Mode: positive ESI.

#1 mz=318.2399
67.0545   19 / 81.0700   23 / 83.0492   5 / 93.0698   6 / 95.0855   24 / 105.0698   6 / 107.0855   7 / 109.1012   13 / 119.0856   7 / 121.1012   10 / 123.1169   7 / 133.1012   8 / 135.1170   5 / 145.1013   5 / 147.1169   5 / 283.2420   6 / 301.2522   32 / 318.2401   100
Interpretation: Ion formula C18H33NNaO2+; adduct and structure open. Another ion of the same compound would help confirm this. Retention 5.5 min.

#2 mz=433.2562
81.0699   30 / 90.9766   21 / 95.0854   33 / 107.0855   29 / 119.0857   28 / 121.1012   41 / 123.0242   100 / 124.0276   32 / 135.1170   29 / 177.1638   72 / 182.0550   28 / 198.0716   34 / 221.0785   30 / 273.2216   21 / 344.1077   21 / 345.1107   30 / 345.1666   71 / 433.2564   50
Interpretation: By mass alone: 135.1170 C10H15+, 121.1012 C9H13+, 119.0857 C9H11+, 107.0855 C8H11+, 95.0854 C7H11+, 81.0699 C6H9+. Retention 5.5 min.

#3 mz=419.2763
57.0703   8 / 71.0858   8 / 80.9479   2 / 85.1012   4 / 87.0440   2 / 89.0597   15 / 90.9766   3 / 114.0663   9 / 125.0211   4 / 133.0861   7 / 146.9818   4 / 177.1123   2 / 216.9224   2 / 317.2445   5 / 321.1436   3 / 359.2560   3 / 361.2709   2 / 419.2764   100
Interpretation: Mass differences fit C2H4O2 to 359.2560. C23H40NaO5+; most likely C23H40O5 as [M+Na]+. No structure assigned. A better scan would help confirm this. Retention 5.6 min.

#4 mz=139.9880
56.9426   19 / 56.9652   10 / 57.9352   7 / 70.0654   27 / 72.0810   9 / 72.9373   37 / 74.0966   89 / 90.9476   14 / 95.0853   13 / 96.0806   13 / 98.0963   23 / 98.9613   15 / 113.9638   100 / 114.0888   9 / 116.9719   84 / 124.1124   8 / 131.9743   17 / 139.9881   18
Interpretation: Likely inorganic or metal-containing ion. A better scan would help confirm this. Retention 5.5 min.

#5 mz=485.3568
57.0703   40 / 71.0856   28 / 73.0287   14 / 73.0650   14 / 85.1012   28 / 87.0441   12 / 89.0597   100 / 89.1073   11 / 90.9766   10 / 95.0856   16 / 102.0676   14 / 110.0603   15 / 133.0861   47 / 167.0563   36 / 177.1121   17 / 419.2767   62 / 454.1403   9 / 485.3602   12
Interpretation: By mass alone: 167.0563 C6H7N4O2+, 133.0861 C6H13O3+, 110.0603 C6H8NO+, 95.0856 C7H11+, 89.0597 C4H9O2+, 85.1012 C6H13+, 71.0856 C5H11+, 57.0703 C4H9+. Often a marker: 133.0861 (polyethylene glycol unit), 89.0597 (polyethylene glycol unit); isomers are possible. Retention 5.5 min.

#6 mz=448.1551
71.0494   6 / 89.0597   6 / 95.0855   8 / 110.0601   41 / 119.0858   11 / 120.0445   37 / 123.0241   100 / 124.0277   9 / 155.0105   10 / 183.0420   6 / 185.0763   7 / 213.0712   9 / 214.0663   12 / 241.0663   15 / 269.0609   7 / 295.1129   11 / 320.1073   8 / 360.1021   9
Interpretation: Tentative composition C26H23FNO5+. Retention 5.6 min.

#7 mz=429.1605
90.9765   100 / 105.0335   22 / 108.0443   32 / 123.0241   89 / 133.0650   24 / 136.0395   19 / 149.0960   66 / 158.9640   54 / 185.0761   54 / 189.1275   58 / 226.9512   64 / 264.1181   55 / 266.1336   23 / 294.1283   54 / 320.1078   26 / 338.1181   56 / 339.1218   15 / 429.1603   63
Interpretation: By mass alone: 149.0960 C10H13O+, 108.0443 C6H6NO+. Retention 5.4 min.

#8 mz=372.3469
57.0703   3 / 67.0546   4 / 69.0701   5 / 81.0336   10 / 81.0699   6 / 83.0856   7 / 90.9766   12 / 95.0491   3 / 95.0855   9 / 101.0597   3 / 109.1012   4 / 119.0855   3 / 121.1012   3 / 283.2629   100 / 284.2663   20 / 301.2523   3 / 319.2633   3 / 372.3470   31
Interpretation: Tentative composition C22H46NO3+. Retention 5.4 min.

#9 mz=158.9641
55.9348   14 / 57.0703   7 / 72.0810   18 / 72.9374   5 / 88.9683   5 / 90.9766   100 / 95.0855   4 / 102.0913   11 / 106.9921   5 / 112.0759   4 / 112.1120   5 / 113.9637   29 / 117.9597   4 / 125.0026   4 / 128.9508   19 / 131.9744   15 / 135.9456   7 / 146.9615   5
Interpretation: Likely inorganic or metal-containing ion. Retention 5.5 min.

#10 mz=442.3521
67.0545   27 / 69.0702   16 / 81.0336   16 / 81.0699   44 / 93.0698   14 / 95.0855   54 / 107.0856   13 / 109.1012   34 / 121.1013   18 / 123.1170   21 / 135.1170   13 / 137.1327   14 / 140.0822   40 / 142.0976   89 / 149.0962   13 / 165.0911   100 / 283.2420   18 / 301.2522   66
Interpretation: By mass alone: 165.0911 C10H13O2+, 142.0976 C6H12N3O+, 140.0822 C6H10N3O+, 123.1170 C9H15+, 109.1012 C8H13+, 95.0855 C7H11+, 81.0699 C6H9+, 67.0545 C5H7+. Retention 5.5 min.

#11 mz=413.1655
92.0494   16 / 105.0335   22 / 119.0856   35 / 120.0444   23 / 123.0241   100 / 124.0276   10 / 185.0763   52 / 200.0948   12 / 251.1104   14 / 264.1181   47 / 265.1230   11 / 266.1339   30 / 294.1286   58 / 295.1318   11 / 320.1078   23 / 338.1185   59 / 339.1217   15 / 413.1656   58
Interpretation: By mass alone: 119.0856 C9H11+, 92.0494 C6H6N+. Ranked ion formulas (unconfirmed): C26H22FN2O2+ 0.09. Retention 5.6 min.

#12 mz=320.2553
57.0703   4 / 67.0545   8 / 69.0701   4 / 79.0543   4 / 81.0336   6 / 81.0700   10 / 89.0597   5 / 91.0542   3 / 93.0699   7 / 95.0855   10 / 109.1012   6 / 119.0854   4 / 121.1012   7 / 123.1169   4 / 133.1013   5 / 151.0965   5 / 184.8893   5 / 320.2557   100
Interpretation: By mass alone: 151.0965 C6H15O4+, 109.1012 C8H13+, 95.0855 C7H11+, 93.0699 C7H9+, 89.0597 C4H9O2+, 81.0700 C6H9+, 81.0336 C5H5O+, 67.0545 C5H7+. Often a marker: 89.0597 (polyethylene glycol unit); isomers are possible. Retention 5.6 min.

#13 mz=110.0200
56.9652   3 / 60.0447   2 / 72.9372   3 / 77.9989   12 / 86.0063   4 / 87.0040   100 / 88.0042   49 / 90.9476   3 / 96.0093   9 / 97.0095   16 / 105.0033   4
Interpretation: Probably not a sample metabolite as such: magnesium adduct ion, MgC2H4N3O+. Retention 5.6 min.

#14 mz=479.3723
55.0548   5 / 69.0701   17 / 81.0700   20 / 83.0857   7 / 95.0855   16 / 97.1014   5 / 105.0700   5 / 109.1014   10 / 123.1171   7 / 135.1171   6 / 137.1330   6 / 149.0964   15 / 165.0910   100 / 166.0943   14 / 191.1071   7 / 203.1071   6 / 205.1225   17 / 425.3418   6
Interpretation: [M+H]+ of C29H50O5; a weak lead is Cc1c(C)c2c(c(C)c1O)CCC(C)(CCCC(C)CCCC(C)(O)CCC(O)C(C)(C)O)O2 or something close to it. Class: Prenol lipids. Retention 5.5 min.
Possible structures for C29H50O5 [M+H]+ (probability): Cc1c(C)c2c(c(C)c1O)CCC(C)(CCCC(C)CCCC(C)(O)CCC(O)C(C)(C)O)O2, p=11% | CCC(O)C(O)CCC(C)(O)CCCC(C)CCCC1(C)CCc2c(C)c(O)c(C)c(C)c2O1, p=6% | Cc1c(C)c2c(c(C)c1O)CCC(C)(CCCC(CO)CCCC(CO)CCCC(C)CO)O2, p=4% | other, p=79%

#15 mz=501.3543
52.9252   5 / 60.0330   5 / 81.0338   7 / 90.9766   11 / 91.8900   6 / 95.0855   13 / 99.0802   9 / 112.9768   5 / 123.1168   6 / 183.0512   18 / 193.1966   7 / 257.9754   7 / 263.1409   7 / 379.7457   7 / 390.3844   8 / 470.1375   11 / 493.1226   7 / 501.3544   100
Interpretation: Ion formula C29H50NaO5+; adduct and structure open. Another ion of the same compound would help confirm this. Retention 5.6 min.

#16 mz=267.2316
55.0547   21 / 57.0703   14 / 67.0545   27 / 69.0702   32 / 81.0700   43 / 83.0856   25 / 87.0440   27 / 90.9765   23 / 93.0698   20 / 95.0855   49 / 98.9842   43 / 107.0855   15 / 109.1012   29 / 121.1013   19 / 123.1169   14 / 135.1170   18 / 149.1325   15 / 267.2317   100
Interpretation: C17H31O2+; most likely C17H30O2 as [M+H]+. No structure assigned. Retention 5.5 min.

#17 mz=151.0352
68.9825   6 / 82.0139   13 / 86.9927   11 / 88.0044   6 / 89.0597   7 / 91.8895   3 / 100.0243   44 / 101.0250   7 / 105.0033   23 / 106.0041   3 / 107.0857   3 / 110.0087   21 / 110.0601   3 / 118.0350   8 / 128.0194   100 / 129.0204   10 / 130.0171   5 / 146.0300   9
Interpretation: Probably not a sample metabolite as such: magnesium adduct ion, MgC5H7N2O2+. Retention 5.5 min.

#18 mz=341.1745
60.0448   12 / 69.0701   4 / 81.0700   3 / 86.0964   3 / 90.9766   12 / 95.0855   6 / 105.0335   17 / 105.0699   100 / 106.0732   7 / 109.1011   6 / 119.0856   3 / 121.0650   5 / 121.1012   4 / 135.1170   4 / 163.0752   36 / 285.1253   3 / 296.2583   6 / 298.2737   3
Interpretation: Tentative composition C21H25O4+. Retention 5.6 min.
Possible structures for C21H24O4 [M+H]+ (probability): 3,9-bis(4-methylphenyl)-2,4,8,10-tetraoxaspiro[5.5]undecane, Cc1ccc(C2OCC3(CO2)COC(c2ccc(C)cc2)OC3)cc1, p=18% | 3,9-bis(2-methylphenyl)-2,4,8,10-tetraoxaspiro[5.5]undecane, Cc1ccccc1C1OCC2(CO1)COC(c1ccccc1C)OC2, p=3% | other, p=79%

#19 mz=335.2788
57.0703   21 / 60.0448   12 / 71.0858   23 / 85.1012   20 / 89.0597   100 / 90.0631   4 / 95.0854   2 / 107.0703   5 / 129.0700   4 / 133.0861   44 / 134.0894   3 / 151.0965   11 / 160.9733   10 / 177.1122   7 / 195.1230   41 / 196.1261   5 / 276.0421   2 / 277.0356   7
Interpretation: [M+H]+ of C18H38O5; a weak lead is 2-[2-[2-(2-decoxyethoxy)ethoxy]ethoxy]ethanol, CCCCCCCCCCOCCOCCOCCOCCO or something close to it. Class: Organooxygen compounds. Retention 5.4 min.
Possible structures for C18H38O5 [M+H]+ (probability): 2-[2-[2-(2-decoxyethoxy)ethoxy]ethoxy]ethanol, CCCCCCCCCCOCCOCCOCCOCCO, p=67% | other, p=33%

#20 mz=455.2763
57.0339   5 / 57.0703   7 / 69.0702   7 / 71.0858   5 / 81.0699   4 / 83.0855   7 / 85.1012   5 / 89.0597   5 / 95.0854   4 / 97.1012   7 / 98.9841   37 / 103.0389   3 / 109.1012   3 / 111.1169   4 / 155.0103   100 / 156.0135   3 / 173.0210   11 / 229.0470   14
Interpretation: A weak lead: LPG O-15:1, C21H43O8P, [M+H]+. Retention 5.5 min.

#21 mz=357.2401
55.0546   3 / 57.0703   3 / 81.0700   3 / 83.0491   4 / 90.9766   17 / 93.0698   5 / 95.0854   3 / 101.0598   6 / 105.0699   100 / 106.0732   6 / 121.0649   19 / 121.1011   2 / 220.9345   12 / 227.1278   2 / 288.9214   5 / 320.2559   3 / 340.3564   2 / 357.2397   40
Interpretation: Tentative composition C21H34NaO3+. Another ion of the same compound would help confirm this. Retention 5.5 min.

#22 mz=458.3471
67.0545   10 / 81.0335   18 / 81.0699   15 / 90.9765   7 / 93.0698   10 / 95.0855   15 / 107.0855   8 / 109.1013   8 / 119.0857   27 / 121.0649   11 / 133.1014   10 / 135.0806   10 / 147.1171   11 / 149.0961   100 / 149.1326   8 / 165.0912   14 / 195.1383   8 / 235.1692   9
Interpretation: Tentative composition C25H48NO6+. The call may need more than this one scan. Retention 5.6 min.
Possible structures for C25H44O6 [M+NH4]+ (probability): CCCCCCC(C)(C)c1ccc(OCCOCCOCCOCCOCCO)cc1, p=20% | CCCCCCCCCc1ccc(OCCOCCOCCOCCOCCO)cc1, p=18% | other, p=62%

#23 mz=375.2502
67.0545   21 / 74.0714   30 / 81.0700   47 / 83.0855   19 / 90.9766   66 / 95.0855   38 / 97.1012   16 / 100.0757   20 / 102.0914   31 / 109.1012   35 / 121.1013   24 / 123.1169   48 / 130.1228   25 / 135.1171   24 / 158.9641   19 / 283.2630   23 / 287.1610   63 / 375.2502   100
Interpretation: Ion formula C21H36NaO4+; adduct and structure open. Another ion of the same compound would help confirm this. Retention 5.5 min.

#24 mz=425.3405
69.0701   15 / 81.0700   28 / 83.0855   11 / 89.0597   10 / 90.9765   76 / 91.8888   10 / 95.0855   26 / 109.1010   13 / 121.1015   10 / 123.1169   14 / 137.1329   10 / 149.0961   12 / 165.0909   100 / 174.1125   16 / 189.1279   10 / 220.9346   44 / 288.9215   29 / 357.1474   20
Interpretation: C29H45O2+; most likely C29H44O2 as [M+H]+. No structure assigned. Class: Prenol lipids. Retention 5.5 min.
Possible structures for C29H44O2 [M+H]+ (probability): alpha-Tocotrienol, CC(C)=CCCC(C)=CCCC(C)=CCCC1(C)CCc2c(C)c(O)c(C)c(C)c2O1, p=48% | C=C(CCC=C(C)CCC=C(C)CCC=C(C)C)CCc1c(C)c(O)c(C)c(C)c1O, p=11% | C=CC(=C(C)CCC=C(C)CCCC(C)C)C1(C)CCc2c(C)c(O)c(C)c(C)c2O1, p=5% | other, p=36%

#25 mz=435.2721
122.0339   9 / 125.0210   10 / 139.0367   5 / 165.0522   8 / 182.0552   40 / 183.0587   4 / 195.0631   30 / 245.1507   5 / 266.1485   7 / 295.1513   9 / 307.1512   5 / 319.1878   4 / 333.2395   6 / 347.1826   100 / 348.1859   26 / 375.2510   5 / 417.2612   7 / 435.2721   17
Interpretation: C23H40NaO6+; most likely C23H40O6 as [M+Na]+. No structure assigned. Retention 5.6 min.

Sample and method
Sample origin: Homo sapiens
MS platform: Q Exactive
Preparation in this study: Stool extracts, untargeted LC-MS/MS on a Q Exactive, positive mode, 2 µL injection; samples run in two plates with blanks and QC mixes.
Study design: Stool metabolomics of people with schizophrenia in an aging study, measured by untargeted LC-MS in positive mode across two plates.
Sample: clinical group: schizophrenia; material: stool; method: positive mode, Q Exactive
Study: Schizophrenia and aging study
